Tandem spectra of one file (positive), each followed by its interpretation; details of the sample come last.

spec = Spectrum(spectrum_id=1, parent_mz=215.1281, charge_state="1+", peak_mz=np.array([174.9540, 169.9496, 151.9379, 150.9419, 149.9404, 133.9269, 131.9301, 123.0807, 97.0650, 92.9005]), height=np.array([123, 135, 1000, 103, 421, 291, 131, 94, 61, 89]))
Best ion formula, uncertain: C11H19O4+. Another ion of the same compound would help confirm this. Much of the strong signal is not assigned to this ion. RT = 135 s

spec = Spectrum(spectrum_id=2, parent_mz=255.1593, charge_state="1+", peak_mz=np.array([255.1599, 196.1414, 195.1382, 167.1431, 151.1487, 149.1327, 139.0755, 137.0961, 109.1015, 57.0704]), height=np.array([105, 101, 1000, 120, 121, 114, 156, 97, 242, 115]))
Ion C14H23O4+, likely [M+H]+ of C14H22O4; structure open. RT = 138 s.
Assigned peaks: 57.0704 C4H9+; 109.1015 C8H13+; 137.0961 C9H13O+; 139.0755 C8H11O2+; 149.1327 C11H17+; 151.1487 C11H19+; 167.1431 C11H19O+; 195.1382 C12H19O2+; 255.1599 precursor

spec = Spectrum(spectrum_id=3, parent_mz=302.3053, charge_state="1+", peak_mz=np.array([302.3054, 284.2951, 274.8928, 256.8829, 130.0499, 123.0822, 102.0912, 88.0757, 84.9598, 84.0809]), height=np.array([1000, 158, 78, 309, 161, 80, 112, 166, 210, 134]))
The ion is C18H40NO2+. RT = 140 s

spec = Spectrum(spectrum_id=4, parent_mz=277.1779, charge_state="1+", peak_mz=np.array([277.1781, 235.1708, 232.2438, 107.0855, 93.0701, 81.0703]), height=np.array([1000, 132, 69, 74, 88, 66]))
Best ion formula, uncertain: C15H26NaO3+. RT = 143 s.
Assigned peaks: 81.0703 C6H9+; 93.0701 C7H9+; 107.0855 C8H11+; 277.1781 precursor

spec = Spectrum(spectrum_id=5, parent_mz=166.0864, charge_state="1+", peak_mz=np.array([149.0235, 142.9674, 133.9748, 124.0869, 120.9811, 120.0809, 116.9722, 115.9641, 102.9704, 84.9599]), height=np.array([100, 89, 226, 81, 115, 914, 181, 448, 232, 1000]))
Ion C9H12NO2+, likely [M+H]+ of C9H11NO2; structure open. Much of the strong signal is not assigned to this ion. RT = 145 s

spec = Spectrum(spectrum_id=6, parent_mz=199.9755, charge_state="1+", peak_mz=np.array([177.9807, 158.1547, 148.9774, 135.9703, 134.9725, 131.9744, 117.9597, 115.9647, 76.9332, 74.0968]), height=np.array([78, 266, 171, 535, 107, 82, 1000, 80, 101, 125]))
Reads as inorganic or metal-containing ion. RT = 146 s

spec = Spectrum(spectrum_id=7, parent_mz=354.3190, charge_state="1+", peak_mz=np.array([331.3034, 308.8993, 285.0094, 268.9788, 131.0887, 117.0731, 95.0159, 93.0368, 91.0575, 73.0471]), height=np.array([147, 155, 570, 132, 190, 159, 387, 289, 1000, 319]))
No confident formula. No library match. RT = 154 s

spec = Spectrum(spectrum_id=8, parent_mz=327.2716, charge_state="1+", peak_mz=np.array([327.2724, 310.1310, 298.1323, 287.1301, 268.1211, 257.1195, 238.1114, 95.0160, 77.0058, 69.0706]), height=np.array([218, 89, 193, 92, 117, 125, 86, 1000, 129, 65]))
Low-mass fragments fit 69.0706 C5H9+. No confident formula. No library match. RT = 154 s

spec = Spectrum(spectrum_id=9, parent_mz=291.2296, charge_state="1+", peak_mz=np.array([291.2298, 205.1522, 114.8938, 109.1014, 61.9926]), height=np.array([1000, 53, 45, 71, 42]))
The ion is C17H32NaO2+. Another ion of the same compound would help confirm this. RT = 156 s

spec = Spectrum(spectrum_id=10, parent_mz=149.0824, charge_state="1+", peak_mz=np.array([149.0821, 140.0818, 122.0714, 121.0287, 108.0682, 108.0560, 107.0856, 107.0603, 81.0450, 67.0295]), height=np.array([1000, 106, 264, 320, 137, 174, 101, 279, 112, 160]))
The ion is C7H9N4+. RT = 160 s.
Assigned peaks: 67.0295 C3H3N2+; 81.0450 C4H5N2+; 107.0603 C6H7N2+; 108.0560 C5H6N3+; 108.0682 C6H8N2+•; 122.0714 C6H8N3+; 149.0821 precursor

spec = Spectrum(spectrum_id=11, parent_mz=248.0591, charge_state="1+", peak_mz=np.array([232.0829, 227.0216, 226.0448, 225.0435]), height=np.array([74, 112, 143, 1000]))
Reads as siloxane background ion. RT = 161 s

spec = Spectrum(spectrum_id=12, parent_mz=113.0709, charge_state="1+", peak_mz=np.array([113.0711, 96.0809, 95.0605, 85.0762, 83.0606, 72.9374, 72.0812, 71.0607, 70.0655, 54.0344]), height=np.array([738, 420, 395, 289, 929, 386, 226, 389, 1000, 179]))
Ion C5H9N2O+, likely [M+H]+ of C5H8N2O; structure open. RT = 165 s.
Assigned peaks: 54.0344 C3H4N+; 70.0655 C4H8N+; 71.0607 C3H7N2+; 83.0606 C4H7N2+; 85.0762 C4H9N2+; 95.0605 C5H7N2+; 113.0711 precursor

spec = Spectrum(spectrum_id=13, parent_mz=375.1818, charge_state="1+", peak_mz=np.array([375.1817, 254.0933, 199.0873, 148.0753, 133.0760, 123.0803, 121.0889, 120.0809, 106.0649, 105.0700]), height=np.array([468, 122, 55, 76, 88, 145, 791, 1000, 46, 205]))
Ion C22H23N4O2+, likely [M+H]+ of C22H22N4O2; structure open. RT = 169 s.
Assigned peaks: 105.0700 C8H9+; 106.0649 C7H8N+; 120.0809 C8H10N+; 121.0889 C8H11N+•; 123.0803 C8H11O+; 133.0760 C8H9N2+; 148.0753 C9H10NO+; 199.0873 C12H11N2O+; 254.0933 C14H12N3O2+; 375.1817 precursor
Possible structures for C22H22N4O2 [M+H]+ (probability): 4,6-bis[(2,4-dimethylphenyl)diazenyl]benzene-1,3-diol, Cc1ccc(N=Nc2cc(N=Nc3ccc(C)cc3C)c(O)cc2O)c(C)c1: 10%; Cc1ccc(NN=c2ccc(=O)c(=NNc3ccc(C)cc3C)c2=O)c(C)c1: 10%; other: 80%

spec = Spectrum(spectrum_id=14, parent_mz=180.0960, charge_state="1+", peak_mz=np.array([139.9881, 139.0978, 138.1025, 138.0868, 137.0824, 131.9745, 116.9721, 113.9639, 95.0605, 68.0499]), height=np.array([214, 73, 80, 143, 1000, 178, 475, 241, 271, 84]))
No confident formula. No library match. RT = 177 s

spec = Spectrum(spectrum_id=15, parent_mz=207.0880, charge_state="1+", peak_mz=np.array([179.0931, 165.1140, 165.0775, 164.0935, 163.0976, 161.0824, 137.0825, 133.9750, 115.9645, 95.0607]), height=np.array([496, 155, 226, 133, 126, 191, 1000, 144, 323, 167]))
Best ion formula, uncertain: C9H11N4O2+. The call may need more than this one scan. RT = 180 s.
Assigned peaks: 95.0607 C5H7N2+; 137.0825 C6H9N4+; 161.0824 C8H9N4+; 163.0976 C8H11N4+; 165.0775 C7H9N4O+; 179.0931 C8H11N4O+

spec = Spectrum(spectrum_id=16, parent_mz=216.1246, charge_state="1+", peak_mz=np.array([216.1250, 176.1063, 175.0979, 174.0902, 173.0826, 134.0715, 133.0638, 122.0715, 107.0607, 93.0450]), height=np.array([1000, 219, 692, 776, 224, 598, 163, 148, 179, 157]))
Best ion formula, uncertain: C11H14N5+. The call may need more than this one scan. RT = 196 s.
Assigned peaks: 93.0450 C5H5N2+; 107.0607 C6H7N2+; 122.0715 C6H8N3+; 133.0638 C7H7N3+•; 134.0715 C7H8N3+; 173.0826 C9H9N4+; 174.0902 C9H10N4+•; 175.0979 C9H11N4+; 176.1063 C9H12N4+•; 216.1250 precursor

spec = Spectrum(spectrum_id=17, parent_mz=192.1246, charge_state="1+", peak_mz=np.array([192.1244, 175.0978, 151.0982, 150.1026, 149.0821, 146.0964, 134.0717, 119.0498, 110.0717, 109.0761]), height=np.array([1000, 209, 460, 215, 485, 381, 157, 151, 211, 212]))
Best ion formula, uncertain: C9H14N5+. RT = 220 s.
Assigned peaks: 109.0761 C6H9N2+; 110.0717 C5H8N3+; 134.0717 C7H8N3+; 149.0821 C7H9N4+; 150.1026 C8H12N3+; 151.0982 C7H11N4+; 175.0978 C9H11N4+; 192.1244 precursor

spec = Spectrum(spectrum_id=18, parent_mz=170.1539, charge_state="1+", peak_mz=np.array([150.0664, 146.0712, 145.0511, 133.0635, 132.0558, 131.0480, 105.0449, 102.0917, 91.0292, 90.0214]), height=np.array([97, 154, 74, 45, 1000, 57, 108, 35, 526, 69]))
Best ion formula, uncertain: C10H20NO+. Much of the strong signal is not assigned to this ion. RT = 247 s

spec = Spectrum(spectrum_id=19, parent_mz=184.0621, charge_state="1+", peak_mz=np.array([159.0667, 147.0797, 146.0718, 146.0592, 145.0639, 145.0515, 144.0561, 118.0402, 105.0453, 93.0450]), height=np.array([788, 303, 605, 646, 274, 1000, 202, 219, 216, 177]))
Low-mass fragments fit 105.0453 C6H5N2+, 93.0450 C5H5N2+. No confident formula. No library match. RT = 276 s

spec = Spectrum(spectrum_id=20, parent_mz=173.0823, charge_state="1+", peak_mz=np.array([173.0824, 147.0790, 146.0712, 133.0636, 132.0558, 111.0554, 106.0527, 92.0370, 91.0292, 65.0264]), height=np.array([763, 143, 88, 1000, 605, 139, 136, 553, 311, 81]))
Best ion formula, uncertain: C9H9N4+. The call may need more than this one scan. RT = 301 s.
Assigned peaks: 91.0292 C5H3N2+; 92.0370 C5H4N2+•; 106.0527 C6H6N2+•; 132.0558 C7H6N3+; 133.0636 C7H7N3+•; 146.0712 C8H8N3+; 147.0790 C8H9N3+•; 173.0824 precursor

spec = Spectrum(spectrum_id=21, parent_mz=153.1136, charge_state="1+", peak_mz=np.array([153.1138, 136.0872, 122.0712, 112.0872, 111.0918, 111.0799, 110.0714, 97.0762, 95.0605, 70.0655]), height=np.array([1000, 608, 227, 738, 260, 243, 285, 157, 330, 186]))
The ion is C7H13N4+. This scan alone may not settle the call. RT = 331 s.
Assigned peaks: 70.0655 C4H8N+; 95.0605 C5H7N2+; 97.0762 C5H9N2+; 110.0714 C5H8N3+; 111.0918 C6H11N2+; 112.0872 C5H10N3+; 122.0712 C6H8N3+; 136.0872 C7H10N3+; 153.1138 precursor

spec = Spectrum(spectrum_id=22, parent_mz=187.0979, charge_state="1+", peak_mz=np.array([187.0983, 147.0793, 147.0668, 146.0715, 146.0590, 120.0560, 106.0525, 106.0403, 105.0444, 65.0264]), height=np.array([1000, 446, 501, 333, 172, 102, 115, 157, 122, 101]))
Best ion formula, uncertain: C10H11N4+. RT = 336 s.
Assigned peaks: 65.0264 C4H3N+•; 105.0444 C6H5N2+; 106.0403 C5H4N3+; 106.0525 C6H6N2+•; 120.0560 C6H6N3+; 146.0590 C7H6N4+•; 146.0715 C8H8N3+; 147.0668 C7H7N4+; 147.0793 C8H9N3+•; 187.0983 precursor

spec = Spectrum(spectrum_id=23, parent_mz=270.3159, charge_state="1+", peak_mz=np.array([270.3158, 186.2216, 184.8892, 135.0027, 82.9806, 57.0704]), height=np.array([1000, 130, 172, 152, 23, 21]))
The ion is C18H40N+. RT = 350 s

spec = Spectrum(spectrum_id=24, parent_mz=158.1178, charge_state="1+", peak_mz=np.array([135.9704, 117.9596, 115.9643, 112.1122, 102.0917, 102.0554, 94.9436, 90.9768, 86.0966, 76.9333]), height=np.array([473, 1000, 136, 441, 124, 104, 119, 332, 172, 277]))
Best ion formula, uncertain: C8H16NO2+. Much of the strong signal is not assigned to this ion. RT = 358 s

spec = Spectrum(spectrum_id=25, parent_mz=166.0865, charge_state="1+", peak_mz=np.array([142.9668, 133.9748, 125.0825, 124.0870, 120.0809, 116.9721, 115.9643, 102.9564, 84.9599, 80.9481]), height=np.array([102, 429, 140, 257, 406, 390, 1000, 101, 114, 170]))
Best ion formula, uncertain: C9H12NO2+. The call may need more than this one scan. Much of the strong signal is not assigned to this ion. RT = 358 s

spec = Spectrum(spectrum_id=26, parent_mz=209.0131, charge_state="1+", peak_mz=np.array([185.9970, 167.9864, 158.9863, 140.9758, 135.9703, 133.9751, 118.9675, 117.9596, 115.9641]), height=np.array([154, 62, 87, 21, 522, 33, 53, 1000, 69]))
Reads as inorganic or metal-containing ion. RT = 360 s

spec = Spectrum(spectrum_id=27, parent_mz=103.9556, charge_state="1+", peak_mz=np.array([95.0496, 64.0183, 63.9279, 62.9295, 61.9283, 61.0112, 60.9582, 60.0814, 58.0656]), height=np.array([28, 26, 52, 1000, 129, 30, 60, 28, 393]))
Reads as inorganic or metal-containing ion. RT = 361 s

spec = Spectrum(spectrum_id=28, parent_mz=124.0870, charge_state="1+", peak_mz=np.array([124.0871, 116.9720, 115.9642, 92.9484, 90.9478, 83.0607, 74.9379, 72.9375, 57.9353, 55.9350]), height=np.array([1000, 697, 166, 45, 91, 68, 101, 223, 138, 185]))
Reads as inorganic or metal-containing ion. RT = 362 s

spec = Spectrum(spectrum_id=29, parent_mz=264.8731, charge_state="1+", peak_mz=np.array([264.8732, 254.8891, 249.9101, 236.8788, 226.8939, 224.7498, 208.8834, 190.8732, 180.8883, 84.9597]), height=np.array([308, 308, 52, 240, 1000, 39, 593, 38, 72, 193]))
Reads as inorganic or metal-containing ion. RT = 369 s

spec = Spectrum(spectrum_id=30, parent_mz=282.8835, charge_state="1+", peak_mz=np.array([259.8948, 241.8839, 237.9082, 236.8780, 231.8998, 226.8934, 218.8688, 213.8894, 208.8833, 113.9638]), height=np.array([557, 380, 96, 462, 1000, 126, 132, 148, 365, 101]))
Reads as inorganic or metal-containing ion. RT = 370 s

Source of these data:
Acquired on: Q Exactive
Run type: blank
Data set: Cheese culture extracts 20190516
Tags: cheese, bacteria, siderophore
